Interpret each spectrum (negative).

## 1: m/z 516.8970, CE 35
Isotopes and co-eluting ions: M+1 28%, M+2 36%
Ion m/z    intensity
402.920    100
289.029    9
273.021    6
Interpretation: Reads as inorganic or metal-containing ion. This scan alone may not settle the call. Eluted at 585 s.

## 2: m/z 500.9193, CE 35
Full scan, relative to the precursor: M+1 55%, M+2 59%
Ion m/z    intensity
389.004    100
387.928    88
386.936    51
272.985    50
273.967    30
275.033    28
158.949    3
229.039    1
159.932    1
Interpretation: Reads as inorganic or metal-containing ion. Eluted at 591 s.

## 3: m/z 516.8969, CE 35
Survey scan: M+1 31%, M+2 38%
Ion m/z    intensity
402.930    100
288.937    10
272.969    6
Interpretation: Reads as inorganic or metal-containing ion. This scan alone may not settle the call. Eluted at 583 s.

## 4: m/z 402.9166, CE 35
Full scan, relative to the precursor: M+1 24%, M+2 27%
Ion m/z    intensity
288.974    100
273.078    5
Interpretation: Reads as inorganic or metal-containing ion. This scan alone may not settle the call. Eluted at 582 s.

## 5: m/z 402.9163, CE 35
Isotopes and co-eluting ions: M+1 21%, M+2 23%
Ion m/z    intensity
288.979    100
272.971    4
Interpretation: Reads as inorganic or metal-containing ion. This scan alone may not settle the call. Eluted at 609 s.

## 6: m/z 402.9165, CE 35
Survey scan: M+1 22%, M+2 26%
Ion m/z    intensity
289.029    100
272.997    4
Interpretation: Reads as inorganic or metal-containing ion. This scan alone may not settle the call. Eluted at 584 s.

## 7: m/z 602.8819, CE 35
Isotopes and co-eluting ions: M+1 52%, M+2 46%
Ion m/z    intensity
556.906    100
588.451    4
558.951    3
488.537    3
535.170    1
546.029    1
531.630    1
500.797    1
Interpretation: Reads as inorganic or metal-containing ion. Eluted at 573 s.

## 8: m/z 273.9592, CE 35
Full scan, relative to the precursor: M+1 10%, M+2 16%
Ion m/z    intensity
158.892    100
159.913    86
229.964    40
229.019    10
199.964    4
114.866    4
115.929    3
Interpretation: Reads as inorganic or metal-containing ion. Eluted at 594 s.

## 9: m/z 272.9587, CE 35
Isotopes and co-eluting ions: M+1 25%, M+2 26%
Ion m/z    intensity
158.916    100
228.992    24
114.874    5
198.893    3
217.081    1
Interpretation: Reads as inorganic or metal-containing ion. Eluted at 604 s.

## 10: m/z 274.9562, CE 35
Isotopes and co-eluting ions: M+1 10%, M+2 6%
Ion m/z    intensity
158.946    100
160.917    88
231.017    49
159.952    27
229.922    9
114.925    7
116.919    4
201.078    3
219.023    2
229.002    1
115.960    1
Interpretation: Reads as inorganic or metal-containing ion. Eluted at 610 s.

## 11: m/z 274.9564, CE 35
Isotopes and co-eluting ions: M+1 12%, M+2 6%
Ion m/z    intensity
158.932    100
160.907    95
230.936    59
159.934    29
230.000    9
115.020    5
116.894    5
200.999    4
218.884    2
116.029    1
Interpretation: Reads as inorganic or metal-containing ion. Eluted at 588 s.

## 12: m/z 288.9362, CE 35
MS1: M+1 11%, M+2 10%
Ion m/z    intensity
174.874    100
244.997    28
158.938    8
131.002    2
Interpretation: Reads as inorganic or metal-containing ion. Eluted at 604 s.

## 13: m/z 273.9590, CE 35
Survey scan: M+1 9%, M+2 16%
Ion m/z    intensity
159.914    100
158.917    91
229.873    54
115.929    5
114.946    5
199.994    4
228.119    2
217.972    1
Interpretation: Reads as inorganic or metal-containing ion. Eluted at 619 s.

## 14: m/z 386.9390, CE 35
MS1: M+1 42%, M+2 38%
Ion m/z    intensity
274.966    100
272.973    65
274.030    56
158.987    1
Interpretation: Reads as inorganic or metal-containing ion. Eluted at 590 s.

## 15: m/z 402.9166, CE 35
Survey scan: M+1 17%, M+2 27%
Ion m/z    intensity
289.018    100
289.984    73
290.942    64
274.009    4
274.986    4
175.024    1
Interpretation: Reads as inorganic or metal-containing ion. This scan alone may not settle the call. Eluted at 599 s.

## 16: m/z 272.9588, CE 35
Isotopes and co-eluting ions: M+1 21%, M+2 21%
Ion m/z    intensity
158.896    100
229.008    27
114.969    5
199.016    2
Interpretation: Reads as inorganic or metal-containing ion. Eluted at 581 s.

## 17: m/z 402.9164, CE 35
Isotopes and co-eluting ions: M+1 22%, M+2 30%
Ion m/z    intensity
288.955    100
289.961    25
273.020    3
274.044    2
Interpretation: Reads as inorganic or metal-containing ion. Eluted at 572 s.

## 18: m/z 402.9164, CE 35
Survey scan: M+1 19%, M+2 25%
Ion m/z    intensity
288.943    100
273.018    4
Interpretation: Reads as inorganic or metal-containing ion. This scan alone may not settle the call. Eluted at 607 s.

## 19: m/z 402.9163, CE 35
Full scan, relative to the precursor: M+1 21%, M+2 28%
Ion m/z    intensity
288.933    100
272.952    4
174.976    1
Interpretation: Reads as inorganic or metal-containing ion. This scan alone may not settle the call. Eluted at 606 s.

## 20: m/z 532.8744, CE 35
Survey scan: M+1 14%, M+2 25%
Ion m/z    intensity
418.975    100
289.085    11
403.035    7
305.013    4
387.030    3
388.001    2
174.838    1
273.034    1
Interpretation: Reads as inorganic or metal-containing ion. This scan alone may not settle the call. Eluted at 571 s.

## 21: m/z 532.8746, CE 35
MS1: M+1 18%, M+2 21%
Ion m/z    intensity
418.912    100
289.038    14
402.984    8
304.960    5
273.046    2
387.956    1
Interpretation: Reads as inorganic or metal-containing ion. Eluted at 596 s.

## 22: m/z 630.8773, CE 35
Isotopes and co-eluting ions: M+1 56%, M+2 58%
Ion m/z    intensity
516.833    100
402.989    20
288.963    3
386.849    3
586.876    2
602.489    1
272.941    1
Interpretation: Reads as inorganic or metal-containing ion. Eluted at 606 s.

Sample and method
Listed for the study as a whole: Petroselinum crispum, blank sample
MS platform: LTQ-FT (Thermo Fisher Scientific)
Sample metadata: tissue: shoot; organism: Petroselinum crispum; cultivar: Paramount
Dataset: LC-MS analysis of parsley
